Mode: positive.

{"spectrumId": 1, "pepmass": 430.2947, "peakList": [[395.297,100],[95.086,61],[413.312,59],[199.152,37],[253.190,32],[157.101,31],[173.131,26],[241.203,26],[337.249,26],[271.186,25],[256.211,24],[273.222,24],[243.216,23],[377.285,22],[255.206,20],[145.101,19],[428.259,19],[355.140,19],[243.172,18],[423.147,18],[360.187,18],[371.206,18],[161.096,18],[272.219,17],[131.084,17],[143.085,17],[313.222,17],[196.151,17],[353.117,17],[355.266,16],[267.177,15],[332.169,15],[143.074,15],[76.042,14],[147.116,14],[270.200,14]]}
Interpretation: Low-mass fragments fit 157.101 C12H13+, 95.086 C7H11+. Retention 5.7 min.

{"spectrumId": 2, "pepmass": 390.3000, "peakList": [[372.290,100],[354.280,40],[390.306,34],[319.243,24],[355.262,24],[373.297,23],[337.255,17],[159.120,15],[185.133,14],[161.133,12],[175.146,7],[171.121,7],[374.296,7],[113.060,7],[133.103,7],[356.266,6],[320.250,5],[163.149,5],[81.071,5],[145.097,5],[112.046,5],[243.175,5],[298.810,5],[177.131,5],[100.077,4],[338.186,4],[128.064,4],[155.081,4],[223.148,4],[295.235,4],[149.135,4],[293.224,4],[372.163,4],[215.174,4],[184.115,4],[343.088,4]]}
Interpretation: Ion C24H40NO3+, likely [M+H]+ of C24H39NO3; structure open. Retention 5.7 min.

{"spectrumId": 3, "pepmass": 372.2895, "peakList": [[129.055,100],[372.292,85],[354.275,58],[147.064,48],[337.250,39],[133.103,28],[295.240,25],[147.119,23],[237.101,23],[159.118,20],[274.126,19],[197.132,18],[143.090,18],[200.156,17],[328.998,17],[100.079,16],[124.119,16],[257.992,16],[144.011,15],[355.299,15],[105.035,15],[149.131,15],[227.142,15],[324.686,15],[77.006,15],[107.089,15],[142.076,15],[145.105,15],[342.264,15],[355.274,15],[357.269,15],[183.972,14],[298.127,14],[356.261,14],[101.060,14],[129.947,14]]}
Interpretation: Ion formula probably C24H38NO2+. This ion alone may not settle the call. Some main peaks are unassigned, so the spectrum may be mixed. Retention 5.8 min.

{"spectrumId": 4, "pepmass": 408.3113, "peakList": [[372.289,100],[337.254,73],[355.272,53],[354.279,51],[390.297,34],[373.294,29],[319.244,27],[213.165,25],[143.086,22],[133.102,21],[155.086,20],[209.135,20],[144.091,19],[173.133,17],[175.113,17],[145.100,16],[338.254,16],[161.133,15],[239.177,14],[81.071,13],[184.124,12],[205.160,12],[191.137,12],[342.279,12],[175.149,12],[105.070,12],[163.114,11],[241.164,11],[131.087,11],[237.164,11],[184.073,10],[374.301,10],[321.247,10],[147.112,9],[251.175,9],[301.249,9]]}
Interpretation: Ion formula probably C24H42NO4+. Retention 5.8 min.

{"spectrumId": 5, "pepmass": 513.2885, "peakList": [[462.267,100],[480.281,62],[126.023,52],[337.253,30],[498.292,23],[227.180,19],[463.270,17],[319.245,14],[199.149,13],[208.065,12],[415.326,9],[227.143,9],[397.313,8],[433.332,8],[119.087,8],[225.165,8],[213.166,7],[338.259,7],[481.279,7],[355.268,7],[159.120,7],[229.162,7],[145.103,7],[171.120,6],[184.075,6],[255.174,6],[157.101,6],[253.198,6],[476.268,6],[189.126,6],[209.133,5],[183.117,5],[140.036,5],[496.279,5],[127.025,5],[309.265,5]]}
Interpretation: Ion formula probably C27H45O7S+. This ion alone may not settle the call. Retention 5.9 min.

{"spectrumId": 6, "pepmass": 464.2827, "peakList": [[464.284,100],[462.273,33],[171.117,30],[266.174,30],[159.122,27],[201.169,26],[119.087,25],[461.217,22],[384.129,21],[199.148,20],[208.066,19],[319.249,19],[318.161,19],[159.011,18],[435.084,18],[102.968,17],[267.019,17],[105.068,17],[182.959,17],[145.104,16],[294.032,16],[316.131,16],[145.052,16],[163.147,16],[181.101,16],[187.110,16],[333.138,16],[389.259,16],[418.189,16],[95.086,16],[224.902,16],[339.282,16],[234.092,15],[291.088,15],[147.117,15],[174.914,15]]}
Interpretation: Ion formula C26H42NO4S+; adduct and structure open. A better scan would help confirm this. Retention 5.9 min.

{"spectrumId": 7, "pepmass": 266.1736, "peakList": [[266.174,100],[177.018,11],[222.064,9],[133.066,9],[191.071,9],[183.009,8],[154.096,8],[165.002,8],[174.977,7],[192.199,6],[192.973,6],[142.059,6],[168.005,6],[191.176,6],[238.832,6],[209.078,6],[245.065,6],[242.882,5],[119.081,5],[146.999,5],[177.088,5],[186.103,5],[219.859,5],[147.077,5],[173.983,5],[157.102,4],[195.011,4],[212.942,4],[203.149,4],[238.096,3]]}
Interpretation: Low-mass fragments fit 147.077 C5H11N2O3+. Retention 5.9 min.

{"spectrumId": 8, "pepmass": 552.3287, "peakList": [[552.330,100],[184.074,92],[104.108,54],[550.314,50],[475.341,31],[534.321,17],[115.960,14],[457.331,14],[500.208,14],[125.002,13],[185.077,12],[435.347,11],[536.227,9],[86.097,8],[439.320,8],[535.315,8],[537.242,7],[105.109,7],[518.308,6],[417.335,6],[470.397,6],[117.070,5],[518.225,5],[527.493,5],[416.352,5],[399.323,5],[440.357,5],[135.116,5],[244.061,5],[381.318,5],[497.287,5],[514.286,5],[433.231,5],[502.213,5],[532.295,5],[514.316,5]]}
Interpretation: Ion formula probably C26H51NO9P+. A better scan would help confirm this. Retention 6.0 min.
Assigned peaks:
  552.330 C26H51NO9P+ precursor
  534.321 C26H49NO8P+ loss of H2O
  514.316 C23H49NO9P+ loss of C3H2
  439.320 C22H48O6P+
  244.061 C13H10NO4+
  184.074 C5H15NO4P+
  117.070 C9H9+
  104.108 C5H14NO+
  86.097 C5H12N+

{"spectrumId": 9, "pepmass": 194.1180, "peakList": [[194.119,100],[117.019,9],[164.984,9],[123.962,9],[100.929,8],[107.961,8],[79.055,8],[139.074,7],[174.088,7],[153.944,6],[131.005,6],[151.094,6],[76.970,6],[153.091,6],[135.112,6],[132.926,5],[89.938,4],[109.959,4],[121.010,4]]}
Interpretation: Ion formula probably C11H16NO2+. A better scan would help confirm this. Retention 6.0 min.

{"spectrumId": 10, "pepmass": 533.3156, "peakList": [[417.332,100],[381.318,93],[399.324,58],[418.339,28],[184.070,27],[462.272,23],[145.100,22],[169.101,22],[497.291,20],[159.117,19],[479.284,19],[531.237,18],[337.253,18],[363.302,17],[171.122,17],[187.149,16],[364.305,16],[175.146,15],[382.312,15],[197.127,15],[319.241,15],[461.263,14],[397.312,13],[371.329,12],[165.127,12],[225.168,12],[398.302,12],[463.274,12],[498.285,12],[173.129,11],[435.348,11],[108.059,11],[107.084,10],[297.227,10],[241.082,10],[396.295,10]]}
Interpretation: Low-mass fragments fit 173.129 C8H17N2O2+, 159.117 C12H15+. Retention 6.0 min.

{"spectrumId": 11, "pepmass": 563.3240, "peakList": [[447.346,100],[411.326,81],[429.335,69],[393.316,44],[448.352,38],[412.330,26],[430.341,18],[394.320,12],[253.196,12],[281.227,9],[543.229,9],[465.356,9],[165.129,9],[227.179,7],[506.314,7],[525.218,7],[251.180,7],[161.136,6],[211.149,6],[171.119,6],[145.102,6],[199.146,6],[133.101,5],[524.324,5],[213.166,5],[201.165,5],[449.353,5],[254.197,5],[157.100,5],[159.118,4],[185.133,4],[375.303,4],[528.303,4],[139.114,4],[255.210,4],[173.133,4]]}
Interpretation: Ion C28H51O9S+, likely [M+H]+ of C28H50O9S; structure open. Retention 6.0 min.

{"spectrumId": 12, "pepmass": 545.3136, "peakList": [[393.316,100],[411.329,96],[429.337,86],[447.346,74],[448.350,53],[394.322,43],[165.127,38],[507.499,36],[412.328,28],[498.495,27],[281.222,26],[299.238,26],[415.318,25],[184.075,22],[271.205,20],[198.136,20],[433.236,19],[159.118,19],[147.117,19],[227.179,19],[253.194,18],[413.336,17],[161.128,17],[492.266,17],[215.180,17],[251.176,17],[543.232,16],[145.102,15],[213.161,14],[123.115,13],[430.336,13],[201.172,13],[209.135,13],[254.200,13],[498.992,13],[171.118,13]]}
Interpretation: Ion formula probably C28H49O8S+. Retention 6.0 min.

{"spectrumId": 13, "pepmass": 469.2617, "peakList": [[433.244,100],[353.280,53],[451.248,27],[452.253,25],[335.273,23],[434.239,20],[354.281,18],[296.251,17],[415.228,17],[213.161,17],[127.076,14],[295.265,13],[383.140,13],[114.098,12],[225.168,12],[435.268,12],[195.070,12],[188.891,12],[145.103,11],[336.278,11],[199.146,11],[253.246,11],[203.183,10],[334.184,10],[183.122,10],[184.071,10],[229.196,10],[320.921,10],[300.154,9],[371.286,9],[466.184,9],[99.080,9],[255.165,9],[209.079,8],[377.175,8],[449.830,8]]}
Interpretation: Ion formula probably C25H41O6S+. Retention 6.0 min.

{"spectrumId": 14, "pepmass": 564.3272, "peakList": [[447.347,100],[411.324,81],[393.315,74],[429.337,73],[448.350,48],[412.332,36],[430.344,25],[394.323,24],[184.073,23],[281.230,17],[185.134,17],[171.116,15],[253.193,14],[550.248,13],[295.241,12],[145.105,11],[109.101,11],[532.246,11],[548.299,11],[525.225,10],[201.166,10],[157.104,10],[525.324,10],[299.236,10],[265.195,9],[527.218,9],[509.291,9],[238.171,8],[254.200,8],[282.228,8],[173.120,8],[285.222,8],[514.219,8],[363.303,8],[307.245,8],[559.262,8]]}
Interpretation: Ion formula probably C28H51O9S+. What was isolated is the M+1 isotope of that ion. Retention 6.0 min.

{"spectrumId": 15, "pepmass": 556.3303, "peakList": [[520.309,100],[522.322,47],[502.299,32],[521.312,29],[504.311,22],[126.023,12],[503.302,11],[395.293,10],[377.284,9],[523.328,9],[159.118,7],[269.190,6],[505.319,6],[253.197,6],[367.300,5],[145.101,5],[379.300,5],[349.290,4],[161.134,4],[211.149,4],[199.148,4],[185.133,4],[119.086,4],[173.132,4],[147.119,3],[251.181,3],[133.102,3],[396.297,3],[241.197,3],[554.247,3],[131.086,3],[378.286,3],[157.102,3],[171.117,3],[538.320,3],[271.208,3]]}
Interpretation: Ion formula C29H50NO7S+; adduct and structure open. Retention 6.0 min.

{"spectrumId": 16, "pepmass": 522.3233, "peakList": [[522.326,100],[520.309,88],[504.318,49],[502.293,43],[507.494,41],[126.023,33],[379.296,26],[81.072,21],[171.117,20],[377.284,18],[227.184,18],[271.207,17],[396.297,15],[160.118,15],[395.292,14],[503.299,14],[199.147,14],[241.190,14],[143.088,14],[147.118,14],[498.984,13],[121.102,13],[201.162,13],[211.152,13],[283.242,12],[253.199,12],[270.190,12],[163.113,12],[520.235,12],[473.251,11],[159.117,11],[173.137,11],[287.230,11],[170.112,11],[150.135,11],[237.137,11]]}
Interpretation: Ion formula probably C29H48NO5S+. A better scan would help confirm this. Retention 6.0 min.

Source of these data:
Organism: Mus musculus
Acquired on: maXis 4G
Sample: setting: germ-free; material: portal vein blood plasma; dose: undiluted; extract: methanol
Dataset: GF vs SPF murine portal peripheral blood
